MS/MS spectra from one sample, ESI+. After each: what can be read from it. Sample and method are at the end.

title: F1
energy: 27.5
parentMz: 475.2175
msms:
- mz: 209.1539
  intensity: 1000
  label: "C13H21O2+"
- mz: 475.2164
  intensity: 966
  label: "precursor"
- mz: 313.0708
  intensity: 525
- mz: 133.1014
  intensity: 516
  label: "C10H13+"
- mz: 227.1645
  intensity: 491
  label: "C13H23O3+"
- mz: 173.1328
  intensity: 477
  label: "C13H17+"
- mz: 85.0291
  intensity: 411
  label: "C4H5O2+"
- mz: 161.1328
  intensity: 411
  label: "C12H17+"
- mz: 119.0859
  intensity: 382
  label: "C9H11+"
- mz: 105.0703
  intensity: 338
  label: "C8H9+"
ID: Likely formula C22H34O11 ([M+H]+, ion C22H35O11+). Estimated probability 0.84.

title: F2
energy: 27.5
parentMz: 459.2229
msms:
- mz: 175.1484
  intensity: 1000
  label: "C13H19+"
- mz: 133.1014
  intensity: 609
  label: "C10H13+"
- mz: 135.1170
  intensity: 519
  label: "C10H15+"
- mz: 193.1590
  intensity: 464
  label: "C13H21O+"
- mz: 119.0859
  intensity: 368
  label: "C9H11+"
- mz: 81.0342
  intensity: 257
  label: "C5H5O+"
- mz: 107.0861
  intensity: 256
  label: "C8H11+"
- mz: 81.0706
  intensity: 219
  label: "C6H9+"
- mz: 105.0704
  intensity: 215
  label: "C8H9+"
- mz: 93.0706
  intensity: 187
  label: "C7H9+"
ID: Likely formula C22H34O10 ([M+H]+, ion C22H35O10+). Estimated probability 0.78.

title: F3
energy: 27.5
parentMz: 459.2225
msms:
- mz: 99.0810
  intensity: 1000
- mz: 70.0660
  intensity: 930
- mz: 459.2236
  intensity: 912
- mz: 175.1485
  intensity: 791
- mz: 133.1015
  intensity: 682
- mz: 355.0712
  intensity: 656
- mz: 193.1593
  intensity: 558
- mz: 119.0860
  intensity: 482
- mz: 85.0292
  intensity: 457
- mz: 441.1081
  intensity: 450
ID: Small ions: 133.1015 C10H13+, 119.0860 C9H11+, 99.0810 C6H11O+. Formula: undetermined. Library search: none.

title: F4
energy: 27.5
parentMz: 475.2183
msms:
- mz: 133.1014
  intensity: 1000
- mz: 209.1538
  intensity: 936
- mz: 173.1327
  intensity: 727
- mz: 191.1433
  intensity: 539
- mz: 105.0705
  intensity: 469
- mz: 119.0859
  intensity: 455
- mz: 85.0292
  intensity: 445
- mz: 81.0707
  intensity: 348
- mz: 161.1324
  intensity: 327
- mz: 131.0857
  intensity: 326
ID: Small ions: 173.1327 C13H17+, 161.1324 C12H17+, 133.1014 C10H13+, 131.0857 C10H11+, 119.0859 C9H11+, 105.0705 C8H9+. Formula: undetermined. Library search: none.

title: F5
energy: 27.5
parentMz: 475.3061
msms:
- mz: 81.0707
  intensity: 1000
  label: "C6H9+"
- mz: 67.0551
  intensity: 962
  label: "C5H7+"
- mz: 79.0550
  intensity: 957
  label: "C6H7+"
- mz: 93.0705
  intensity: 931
  label: "C7H9+"
- mz: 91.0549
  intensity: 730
  label: "C7H7+"
- mz: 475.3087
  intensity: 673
  label: "precursor"
- mz: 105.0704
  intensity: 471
  label: "C8H9+"
- mz: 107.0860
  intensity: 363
  label: "C8H11+"
- mz: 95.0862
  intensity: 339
  label: "C7H11+"
- mz: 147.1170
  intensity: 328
  label: "C11H15+"
ID: Best ion formula, uncertain: C28H43O6+. Estimated probability 0.59.

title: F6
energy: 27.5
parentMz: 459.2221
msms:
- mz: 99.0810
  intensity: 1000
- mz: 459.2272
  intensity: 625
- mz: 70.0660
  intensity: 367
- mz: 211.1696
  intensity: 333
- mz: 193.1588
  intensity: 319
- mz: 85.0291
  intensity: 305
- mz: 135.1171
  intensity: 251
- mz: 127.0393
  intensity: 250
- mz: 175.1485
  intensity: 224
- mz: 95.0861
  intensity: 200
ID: Losses from the precursor: C12H20O10 to 135.1171. Small ions: 135.1171 C10H15+, 127.0393 C6H7O3+, 99.0810 C6H11O+, 95.0861 C7H11+. Formula: undetermined. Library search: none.

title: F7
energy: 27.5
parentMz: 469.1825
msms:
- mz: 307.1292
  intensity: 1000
  label: "C15H19N2O5+ (C6H10O5 lost)"
- mz: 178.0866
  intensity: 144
  label: "C10H12NO2+"
- mz: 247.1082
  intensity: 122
  label: "C13H15N2O3+"
- mz: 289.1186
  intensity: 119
  label: "C15H17N2O4+ (C6H12O6 lost)"
- mz: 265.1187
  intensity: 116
  label: "C13H17N2O4+"
- mz: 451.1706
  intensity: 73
  label: "C21H27N2O9+ (H2O lost)"
- mz: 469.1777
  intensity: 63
  label: "precursor"
- mz: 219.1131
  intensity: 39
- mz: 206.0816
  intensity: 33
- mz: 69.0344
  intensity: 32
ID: Likely formula C21H28N2O10 ([M+H]+, ion C21H29N2O10+). Estimated probability 0.77.

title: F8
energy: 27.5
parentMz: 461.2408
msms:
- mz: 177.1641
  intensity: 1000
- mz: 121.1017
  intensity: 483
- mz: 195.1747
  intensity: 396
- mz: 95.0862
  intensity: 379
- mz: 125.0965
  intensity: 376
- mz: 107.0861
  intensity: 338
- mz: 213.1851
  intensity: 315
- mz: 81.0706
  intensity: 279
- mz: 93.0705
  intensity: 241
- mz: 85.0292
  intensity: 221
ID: Small ions: 125.0965 C8H13O+, 121.1017 C9H13+, 107.0861 C8H11+, 93.0705 C7H9+. Formula: undetermined. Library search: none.

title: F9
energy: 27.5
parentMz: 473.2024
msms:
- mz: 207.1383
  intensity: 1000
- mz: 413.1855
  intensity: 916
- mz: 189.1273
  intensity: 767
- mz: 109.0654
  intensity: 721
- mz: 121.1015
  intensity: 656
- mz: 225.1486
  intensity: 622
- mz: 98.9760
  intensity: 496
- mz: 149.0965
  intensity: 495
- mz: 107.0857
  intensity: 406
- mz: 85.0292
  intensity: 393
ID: Losses from the precursor: C12H20O10 to 149.0965. Small ions: 149.0965 C10H13O+, 121.1015 C9H13+, 109.0654 C7H9O+, 107.0857 C8H11+. Formula: undetermined. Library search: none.

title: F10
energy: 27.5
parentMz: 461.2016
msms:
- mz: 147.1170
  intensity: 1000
  label: "C11H15+"
- mz: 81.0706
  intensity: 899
  label: "C6H9+"
- mz: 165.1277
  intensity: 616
  label: "C11H17O+"
- mz: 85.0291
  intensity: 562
  label: "C4H5O2+"
- mz: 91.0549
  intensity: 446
  label: "C7H7+"
- mz: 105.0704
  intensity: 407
  label: "C8H9+"
- mz: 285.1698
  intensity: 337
  label: "C15H25O5+ (C6H8O6 lost)"
- mz: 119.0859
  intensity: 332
  label: "C9H11+"
- mz: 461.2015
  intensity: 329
  label: "precursor"
- mz: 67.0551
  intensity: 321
  label: "C5H7+"
ID: Best ion formula, uncertain: C21H33O11+. Estimated probability 0.85.

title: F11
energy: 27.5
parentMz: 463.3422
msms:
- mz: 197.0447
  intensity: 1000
  label: "C9H9O5+"
- mz: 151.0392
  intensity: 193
  label: "C8H7O3+"
- mz: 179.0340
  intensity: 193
  label: "C9H7O4+"
- mz: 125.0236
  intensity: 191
  label: "C6H5O3+"
- mz: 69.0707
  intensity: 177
  label: "C5H9+"
- mz: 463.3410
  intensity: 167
  label: "precursor"
- mz: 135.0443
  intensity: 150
  label: "C8H7O2+"
- mz: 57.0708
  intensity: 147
  label: "C4H9+"
- mz: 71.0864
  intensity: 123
  label: "C5H11+"
- mz: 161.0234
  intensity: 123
  label: "C9H5O3+"
ID: Best ion formula, uncertain: C28H47O5+. Estimated probability 0.85.
Candidates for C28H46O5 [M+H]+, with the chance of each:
- COC1=C(OC)C(=O)C(CC=C(C)CCCC(C)CCCC(C)CCCC(C)C)=C(O)C1=O (10%)
- none of these (90%)

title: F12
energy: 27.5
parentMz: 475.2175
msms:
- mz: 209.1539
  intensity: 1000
  label: "C13H21O2+"
- mz: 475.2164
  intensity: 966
  label: "precursor"
- mz: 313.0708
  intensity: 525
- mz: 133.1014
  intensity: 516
  label: "C10H13+"
- mz: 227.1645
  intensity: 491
  label: "C13H23O3+"
- mz: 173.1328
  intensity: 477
  label: "C13H17+"
- mz: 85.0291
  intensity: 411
  label: "C4H5O2+"
- mz: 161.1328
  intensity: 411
  label: "C12H17+"
- mz: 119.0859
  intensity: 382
  label: "C9H11+"
- mz: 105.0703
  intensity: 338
  label: "C8H9+"
ID: Likely formula C22H34O11 ([M+H]+, ion C22H35O11+). Estimated probability 0.84.

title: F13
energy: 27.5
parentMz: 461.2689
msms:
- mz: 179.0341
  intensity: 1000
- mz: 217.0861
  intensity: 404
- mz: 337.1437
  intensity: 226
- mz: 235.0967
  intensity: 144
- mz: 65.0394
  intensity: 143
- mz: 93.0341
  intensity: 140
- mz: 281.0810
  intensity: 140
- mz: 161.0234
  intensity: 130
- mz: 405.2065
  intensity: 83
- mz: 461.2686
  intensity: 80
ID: Tentative formulas, best first: C30H37O4+ (89% of fragment height). If C30H37O4+: peaks explained: 405.2065 C26H29O4+, 337.1437 C21H21O4+, 281.0810 C17H13O4+, 235.0967 C13H15O4+, 217.0861 C13H13O3+, 179.0341 C9H7O4+, 161.0234 C9H5O3+, 93.0341 C6H5O+, 65.0394 C5H5+. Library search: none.

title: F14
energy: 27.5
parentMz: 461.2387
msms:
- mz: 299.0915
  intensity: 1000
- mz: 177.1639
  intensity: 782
  label: "C13H21+"
- mz: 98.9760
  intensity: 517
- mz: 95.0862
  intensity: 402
  label: "C7H11+"
- mz: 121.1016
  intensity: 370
  label: "C9H13+"
- mz: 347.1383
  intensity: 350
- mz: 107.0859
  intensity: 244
  label: "C8H11+"
- mz: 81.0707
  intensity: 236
  label: "C6H9+"
- mz: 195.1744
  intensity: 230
  label: "C13H23O+"
- mz: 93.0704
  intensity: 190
  label: "C7H9+"
ID: Likely formula C22H36O10 ([M+H]+, ion C22H37O10+). Estimated probability 0.73.

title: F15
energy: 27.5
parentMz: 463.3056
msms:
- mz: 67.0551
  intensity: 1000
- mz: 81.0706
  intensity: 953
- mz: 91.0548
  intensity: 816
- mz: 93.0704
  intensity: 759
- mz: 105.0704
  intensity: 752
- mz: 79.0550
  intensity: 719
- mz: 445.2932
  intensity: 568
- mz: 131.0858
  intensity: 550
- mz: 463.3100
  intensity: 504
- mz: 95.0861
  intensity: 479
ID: Small ions: 131.0858 C10H11+, 105.0704 C8H9+, 95.0861 C7H11+, 93.0704 C7H9+, 91.0548 C7H7+. Often a marker: 91.0548 (benzyl or tropylium); isomers are possible. Formula: undetermined. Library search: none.

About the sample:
Species named by the depositors: Rhynchosia volubilis
Instrument: Q Exactive
Dataset: Reference metabolome of Rhynchosia volubilis, several tissues, redundant spectra removed
